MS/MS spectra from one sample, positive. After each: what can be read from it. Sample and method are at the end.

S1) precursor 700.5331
m/z 665.5944, 1000 | 384.3268, 410 "C26H42NO+" | 682.5286, 384 "C39H72NO8+ (H2O lost)" | 401.3479, 331 | 683.6059, 252 | 276.2696, 148 "C19H34N+" | 520.4713, 115 "C33H62NO3+" | 502.4637, 107 "C33H60NO2+" | 682.6214, 75 | 355.3043, 68 | 340.2867, 49 "C20H38NO3+" | 400.3491, 46 | 386.3483, 41 | 105.0688, 41 "C8H9+" | 259.2430, 40 | 664.5912, 39 | 664.6282, 35 | 682.5718, 35 | 683.4960, 27 | 665.5104, 23 | 683.5472, 23
What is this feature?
Best ion formula, uncertain: C39H74NO9+. Eluted at 617 s.

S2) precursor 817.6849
m/z 409.3438, 1000 "C29H45O+" | 817.6946, 130 "precursor" | 749.5677, 123 | 83.0880, 118 | 408.3576, 77 | 682.6434, 66 | 799.6262, 63 | 781.5098, 63 | 139.1510, 56 | 782.6375, 55 | 781.6302, 55 | 275.2738, 51 "C20H35+" | 325.2469, 48 | 733.5711, 46 | 411.3531, 43 | 799.5803, 40 | 135.1176, 33 | 121.0651, 32 | 799.6688, 32 | 800.6487, 32 | 782.5561, 31 | 782.5901, 31
What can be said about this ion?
Composition C58H89O2+; not identified further. This scan alone may not settle the call. Eluted at 614 s.

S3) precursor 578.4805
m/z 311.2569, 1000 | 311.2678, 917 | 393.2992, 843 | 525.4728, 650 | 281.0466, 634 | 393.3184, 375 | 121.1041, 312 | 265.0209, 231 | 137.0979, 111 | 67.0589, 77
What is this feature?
Best ion formula, uncertain: C35H64NO5+. This scan alone may not settle the call. Eluted at 619 s.

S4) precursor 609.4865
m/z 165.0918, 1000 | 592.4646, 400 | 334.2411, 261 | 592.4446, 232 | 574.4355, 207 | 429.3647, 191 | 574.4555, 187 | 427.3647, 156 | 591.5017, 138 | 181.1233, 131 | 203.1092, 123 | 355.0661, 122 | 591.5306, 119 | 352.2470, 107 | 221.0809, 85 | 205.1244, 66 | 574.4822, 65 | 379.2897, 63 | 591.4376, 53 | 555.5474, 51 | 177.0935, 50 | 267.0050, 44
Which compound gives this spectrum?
Composition C40H65O4+; not identified further. This scan alone may not settle the call. Eluted at 616 s.

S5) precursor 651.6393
m/z 633.6282, 1000 "C41H81N2O2+ (H2O lost)" | 651.6456, 496 "precursor" | 381.3791, 345 | 369.3871, 304 "C23H49N2O+" | 616.4800, 169 | 100.1118, 91 "C6H14N+" | 364.3698, 87 | 352.3658, 68 | 616.4646, 45 | 369.3622, 35 | 352.3435, 34 | 81.0764, 33
What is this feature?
Likely formula C41H82N2O3 ([M+H]+, ion C41H83N2O3+). Likely class: Fatty Acyls. This scan alone may not settle the call. Eluted at 618 s.

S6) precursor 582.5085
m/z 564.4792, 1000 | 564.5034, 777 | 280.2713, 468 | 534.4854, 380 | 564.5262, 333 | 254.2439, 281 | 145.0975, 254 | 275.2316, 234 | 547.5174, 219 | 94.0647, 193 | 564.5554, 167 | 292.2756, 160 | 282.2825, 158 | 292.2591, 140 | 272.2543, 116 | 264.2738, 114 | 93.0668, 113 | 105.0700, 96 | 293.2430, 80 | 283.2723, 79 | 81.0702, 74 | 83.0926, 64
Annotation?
Likely formula C35H67NO5 ([M+H]+, ion C35H68NO5+). Eluted at 613 s.

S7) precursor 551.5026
m/z 163.0734, 1000 | 551.5087, 960 "precursor" | 133.0641, 786 "C9H9O+" | 533.4895, 629 "C35H65O3+ (H2O lost)" | 533.5261, 472 | 491.4472, 453 "C32H59O3+ (C3H8O lost)" | 107.0503, 423 "C7H7O+" | 329.2615, 371 | 155.1406, 339 | 135.0810, 237 "C9H11O+" | 533.4677, 236 | 121.0648, 225 "C8H9O+" | 147.0777, 165 | 81.0712, 123 "C6H9+" | 121.1001, 112 "C9H13+" | 251.1084, 108 | 149.1361, 83 | 69.0759, 57
Identity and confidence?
Best ion formula, uncertain: C35H67O4+. Eluted at 614 s.

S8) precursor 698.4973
m/z 681.4703, 1000 "C42H65O7+ (NH3 lost)" | 119.0869, 552 "C9H11+" | 698.5069, 166 "precursor" | 680.6034, 159 | 662.6021, 136 | 681.4012, 64 | 663.5962, 63 | 621.6287, 51 | 111.0442, 41 "C6H7O2+" | 682.5001, 32 | 561.3942, 29 | 547.4033, 28 | 111.1231, 26 | 109.1082, 26 | 663.5037, 21 | 663.5437, 21 | 117.0713, 20
Which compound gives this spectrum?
Best ion formula, uncertain: C42H68NO7+. Eluted at 615 s.
Chance of each structure for C42H64O7 [M+NH4]+: CCCCCCCCCCCCCCCCCC(=O)OCC(O)C1OC(c2ccc(C)c(C)c2)OC2COC(c3ccc(C)c(C)c3)OC21 13%; other 87%

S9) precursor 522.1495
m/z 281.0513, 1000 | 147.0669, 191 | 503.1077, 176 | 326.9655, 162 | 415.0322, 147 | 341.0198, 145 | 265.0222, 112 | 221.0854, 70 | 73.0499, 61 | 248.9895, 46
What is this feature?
Reads as siloxane background ion. Eluted at 619 s.

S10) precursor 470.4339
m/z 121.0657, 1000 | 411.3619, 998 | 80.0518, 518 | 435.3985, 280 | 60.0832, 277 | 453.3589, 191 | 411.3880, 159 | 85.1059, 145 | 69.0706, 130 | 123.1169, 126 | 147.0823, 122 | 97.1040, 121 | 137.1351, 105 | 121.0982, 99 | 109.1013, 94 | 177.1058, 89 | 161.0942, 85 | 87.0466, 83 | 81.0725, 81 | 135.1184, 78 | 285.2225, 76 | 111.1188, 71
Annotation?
Losses from the precursor: H2O + NH3 to 435.3985, C3H9N to 411.3619. Fragments with one fitting formula: 135.1184 C10H15+, 123.1169 C9H15+, 109.1013 C8H13+, 69.0706 C5H9+. Eluted at 622 s.

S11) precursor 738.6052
m/z 721.5829, 1000 "C41H77N4O6+ (NH3 lost)" | 245.1870, 286 "C12H25N2O3+" | 608.5222, 159 | 703.5769, 114 "C41H75N4O5+ (H2O + NH3 lost)" | 477.4134, 113 | 86.0981, 113 | 449.4275, 91 | 477.3854, 80 | 358.2846, 70 | 738.6011, 66 | 693.5646, 65 | 277.2121, 51 "C13H29N2O4+" | 703.5488, 49 | 703.6912, 49 | 679.6360, 48 | 351.2917, 46 "C22H39O3+" | 608.4968, 45 "C35H66N3O5+" | 491.4096, 41 | 409.3573, 37 | 364.3091, 35 | 199.1782, 35 | 721.6395, 33
Which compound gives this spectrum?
Likely formula C41H76N4O6 ([M+NH4]+, ion C41H80N5O6+). Eluted at 615 s.
Chance of each structure for C41H76N4O6 [M+NH4]+: CC(C)CCCCCCCCCCCC1CC(=O)NC(CC(C)C)C(=O)NC(CC(C)C)C(=O)NC(CC(C)C)C(=O)NC(CC(C)C)C(=O)O1 (in silico) 7%; CCCCCCCCCCCCCCC1CC(=O)NC(CC(C)C)C(=O)NC(CC(C)C)C(=O)NC(CC(C)C)C(=O)NC(CC(C)C)C(=O)O1 (in silico) 7%; other 86%

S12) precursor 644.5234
m/z 609.4877, 1000 "C40H65O4+ (H2O + NH3 lost)" | 165.0920, 623 "C10H13O2+" | 429.3758, 214 "C29H49O2+" | 427.3584, 109 "C29H47O2+" | 591.4762, 82 "C40H63O3+ (2 H2O + NH3 lost)" | 181.1215, 80 "C11H17O2+" | 385.2387, 75 | 357.2144, 56 | 203.1062, 51 "C13H15O2+" | 177.0941, 46 | 395.3602, 42 | 205.1202, 36 | 345.2159, 31 | 610.4789, 31 | 610.5210, 31 | 217.1250, 31 | 591.5081, 31 | 320.2876, 30 | 191.1064, 29 | 429.4035, 26 | 399.2580, 25 | 381.2399, 25
What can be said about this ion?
Likely formula C40H66O5 ([M+NH4]+, ion C40H70NO5+). Eluted at 616 s.

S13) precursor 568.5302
m/z 551.5022, 1000 "C35H67O4+ (NH3 lost)" | 533.4922, 916 "C35H65O3+ (H2O + NH3 lost)" | 237.2214, 795 "C16H29O+" | 379.2916, 416 | 95.0851, 414 "C7H11+" | 293.2466, 313 "C19H33O2+" | 311.2649, 269 | 149.1326, 224 "C11H17+" | 83.0856, 167 "C6H11+" | 255.2294, 146 | 551.5469, 143 | 550.4627, 143 | 97.0655, 135 "C6H9O+" | 111.0852, 129 | 81.0739, 124 | 137.1276, 107 | 111.1217, 96 | 219.2040, 90 | 97.0991, 60 | 57.0717, 46 | 123.1185, 34 | 111.1135, 32
Annotation?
Likely formula C35H66O4 ([M+NH4]+, ion C35H70NO4+). Eluted at 615 s.
Chance of each structure for C35H66O4 [M+NH4]+: 3-[(Z)-nonadec-10-enoyl]oxyhexadecanoic acid, CCCCCCCCC=CCCCCCCCCC(=O)OC(CCCCCCCCCCCCC)CC(=O)O 14%; 3-[(Z)-heptadec-10-enoyl]oxyoctadecanoic acid, CCCCCCC=CCCCCCCCCC(=O)OC(CCCCCCCCCCCCCCC)CC(=O)O 12%; 3-[(Z)-pentadec-10-enoyl]oxyicosanoic acid, CCCCC=CCCCCCCCCC(=O)OC(CCCCCCCCCCCCCCCCC)CC(=O)O 8%; 7-[(Z)-tetracos-13-enoyl]oxyundecanoic acid, CCCCCCCCCCC=CCCCCCCCCCCCC(=O)OC(CCCC)CCCCCC(=O)O 6%; 3-[(Z)-octadec-9-enoyl]oxyheptadecanoic acid, CCCCCCCCC=CCCCCCCCC(=O)OC(CCCCCCCCCCCCCC)CC(=O)O 6%; other 54%

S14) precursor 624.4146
m/z 607.3877, 1000 "C38H56O4P+ (NH3 lost)" | 495.2637, 909 "C30H40O4P+" | 551.3262, 666 "C34H48O4P+ (C4H11N lost)" | 439.2019, 352 "C26H32O4P+" | 383.1394, 140 "C22H24O4P+" | 327.0779, 60 "C18H16O4P+" | 606.5798, 30 | 608.3897, 26 | 588.5663, 25
Identity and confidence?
Best ion formula, uncertain: C38H59NO4P+. Eluted at 622 s.
Chance of each structure for C38H55O4P [M+NH4]+: CC(C)(C)c1ccc(OP(=O)(Oc2ccc(C(C)(C)C)cc2C(C)(C)C)Oc2ccc(C(C)(C)C)cc2C(C)(C)C)cc1 (in silico) 15%; other 85%

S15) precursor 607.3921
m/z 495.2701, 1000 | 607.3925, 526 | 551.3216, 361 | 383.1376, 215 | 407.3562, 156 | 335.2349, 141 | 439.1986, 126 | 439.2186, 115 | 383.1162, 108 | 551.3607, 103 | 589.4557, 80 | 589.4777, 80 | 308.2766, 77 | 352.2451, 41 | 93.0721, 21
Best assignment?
Best ion formula, uncertain: C38H56O4P+. This scan alone may not settle the call. Eluted at 620 s.

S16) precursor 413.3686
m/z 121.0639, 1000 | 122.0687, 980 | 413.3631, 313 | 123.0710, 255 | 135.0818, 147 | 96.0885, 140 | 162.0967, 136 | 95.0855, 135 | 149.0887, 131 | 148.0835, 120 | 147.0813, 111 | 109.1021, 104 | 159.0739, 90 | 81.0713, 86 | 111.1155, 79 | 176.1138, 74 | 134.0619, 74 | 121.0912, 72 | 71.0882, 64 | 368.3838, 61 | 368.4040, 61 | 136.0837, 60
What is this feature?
Best ion formula, uncertain: C29H47O+. The selected precursor is its M+2 isotope peak. Eluted at 621 s.

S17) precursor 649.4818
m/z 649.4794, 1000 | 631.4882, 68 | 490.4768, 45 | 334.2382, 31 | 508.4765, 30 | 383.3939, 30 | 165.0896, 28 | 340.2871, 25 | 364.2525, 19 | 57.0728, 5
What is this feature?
Composition C40H66NaO5+; not identified further. This ion alone may not settle the call. Eluted at 615 s.

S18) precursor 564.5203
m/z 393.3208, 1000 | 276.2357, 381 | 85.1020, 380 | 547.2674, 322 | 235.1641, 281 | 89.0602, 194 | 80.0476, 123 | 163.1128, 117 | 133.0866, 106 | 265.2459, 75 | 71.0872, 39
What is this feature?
Fragments with one fitting formula: 163.1128 C11H15O+, 89.0602 C4H9O2+, 85.1020 C6H13+. Eluted at 618 s.

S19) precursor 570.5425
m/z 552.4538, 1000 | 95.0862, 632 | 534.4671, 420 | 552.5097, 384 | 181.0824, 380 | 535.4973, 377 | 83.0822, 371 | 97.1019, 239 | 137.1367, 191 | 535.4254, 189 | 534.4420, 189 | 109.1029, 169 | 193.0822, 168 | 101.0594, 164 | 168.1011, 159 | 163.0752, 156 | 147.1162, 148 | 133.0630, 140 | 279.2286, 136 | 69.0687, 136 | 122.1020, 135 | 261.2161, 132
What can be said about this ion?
Fragments with one fitting formula: 97.1019 C7H13+, 95.0862 C7H11+, 69.0687 C5H9+. Eluted at 616 s.

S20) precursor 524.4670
m/z 262.2542, 1000 "C18H32N+" | 506.4583, 504 "C32H60NO3+ (H2O lost)" | 280.2561, 218 | 488.4393, 192 | 445.4351, 183 | 411.3530, 117 | 250.2547, 114 "C17H32N+" | 121.0638, 95 "C8H9O+" | 147.0640, 88 | 113.1085, 61 | 283.0440, 49 | 121.0990, 48 | 271.3176, 48 | 67.0568, 47 | 223.1341, 43 "C13H19O3+" | 81.0694, 39 | 476.4431, 32 | 111.1210, 30 | 102.1343, 29 | 301.0620, 25 | 71.0508, 24 | 282.2497, 24
Which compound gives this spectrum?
Tentatively the lipid Cer 32:2;O3 (C32H61NO4, [M+H]+). Eluted at 621 s.

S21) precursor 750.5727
m/z 588.5164, 1000 "C34H70NO6+" | 570.5057, 694 "C34H68NO5+" | 552.4933, 161 | 282.2794, 112 "C18H36NO+" | 264.2690, 68 "C18H34N+" | 300.2903, 59 "C18H38NO2+" | 571.5105, 46 | 732.5594, 41 "C40H78NO10+ (H2O lost)" | 265.2590, 35 | 534.4862, 34
What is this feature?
Tentatively the lipid HexCer 34:0;O5 (C40H79NO11, [M+H]+). Eluted at 620 s.

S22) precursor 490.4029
m/z 80.0508, 1000 "C5H6N+" | 411.3590, 299 | 121.0653, 256 "C8H9O+" | 147.0798, 67 "C10H11O+" | 161.1025, 57 | 135.0759, 55 | 95.0865, 42 "C7H11+" | 85.1001, 36 | 109.1009, 30 | 327.2769, 30 | 411.3346, 25 | 165.1618, 24 | 81.0702, 23 | 69.0709, 22 | 313.2654, 22 | 111.1150, 22 | 123.1152, 21
Annotation?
Best ion formula, uncertain: C34H52NO+. Eluted at 621 s.

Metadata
Source given for the study: unidentified soil organisms
Mass spectrometer: TripleTOF 5600
Study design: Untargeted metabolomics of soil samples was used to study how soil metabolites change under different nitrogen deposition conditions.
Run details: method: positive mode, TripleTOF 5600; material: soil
Data set: Nitrogen deposition soil samples
MassIVE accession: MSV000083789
